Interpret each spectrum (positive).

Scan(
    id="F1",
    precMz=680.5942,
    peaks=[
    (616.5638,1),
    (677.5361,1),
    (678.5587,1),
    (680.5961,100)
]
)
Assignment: Ion formula C43H79NNaO3+; adduct and structure open. This ion alone may not settle the call. tR 13.0 min.

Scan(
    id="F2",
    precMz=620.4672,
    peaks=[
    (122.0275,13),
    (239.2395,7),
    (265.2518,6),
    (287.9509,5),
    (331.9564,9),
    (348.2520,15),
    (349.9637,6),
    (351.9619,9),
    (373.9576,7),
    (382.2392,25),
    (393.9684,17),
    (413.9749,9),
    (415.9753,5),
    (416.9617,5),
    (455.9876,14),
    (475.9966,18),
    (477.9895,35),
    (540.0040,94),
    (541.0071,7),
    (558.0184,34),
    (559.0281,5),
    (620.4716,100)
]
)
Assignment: Best ion formula, uncertain: C35H67NNaO4S+. This ion alone may not settle the call. Some main peaks are unassigned, so the spectrum may be mixed. tR 12.0 min.

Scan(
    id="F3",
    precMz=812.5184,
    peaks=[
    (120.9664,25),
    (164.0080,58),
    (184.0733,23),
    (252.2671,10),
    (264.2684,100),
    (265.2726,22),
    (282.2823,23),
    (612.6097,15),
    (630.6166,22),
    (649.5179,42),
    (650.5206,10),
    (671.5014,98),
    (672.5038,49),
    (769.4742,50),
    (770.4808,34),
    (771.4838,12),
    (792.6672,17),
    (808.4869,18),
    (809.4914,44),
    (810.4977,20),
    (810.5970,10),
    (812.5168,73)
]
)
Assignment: Ion formula C45H76NNaO8P+; adduct and structure open. This ion alone may not settle the call. tR 12.6 min.

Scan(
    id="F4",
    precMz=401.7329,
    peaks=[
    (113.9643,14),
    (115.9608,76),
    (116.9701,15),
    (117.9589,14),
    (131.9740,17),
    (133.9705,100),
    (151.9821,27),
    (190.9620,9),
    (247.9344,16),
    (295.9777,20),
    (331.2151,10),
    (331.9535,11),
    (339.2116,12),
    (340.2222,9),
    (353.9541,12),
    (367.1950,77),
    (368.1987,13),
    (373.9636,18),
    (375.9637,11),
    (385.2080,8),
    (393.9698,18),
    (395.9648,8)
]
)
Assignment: Likely inorganic or metal-containing ion. (p = 0.65). tR 13.3 min.

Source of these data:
Source given for the study: food metagenome
MS platform: maXis
Material: food and beverage
Extract: ethanol
Method: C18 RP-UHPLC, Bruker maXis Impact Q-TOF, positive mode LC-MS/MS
Title: Global Foodomics dataset 3500
